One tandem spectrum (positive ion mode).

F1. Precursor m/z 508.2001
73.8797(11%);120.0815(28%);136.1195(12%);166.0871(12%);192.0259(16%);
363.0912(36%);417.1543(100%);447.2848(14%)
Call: Small ions: 166.0871 C9H12NO2+, 120.0815 C8H10N+. Often a marker: 120.0815 (phenylalanine immonium); isomers are possible. Eluted at 1.4 min.

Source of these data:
Organism or sample type: Streptomyces pratensis
MS platform: Q Exactive
Genotype: wild type
Medium: SY
Extract: PBS
Data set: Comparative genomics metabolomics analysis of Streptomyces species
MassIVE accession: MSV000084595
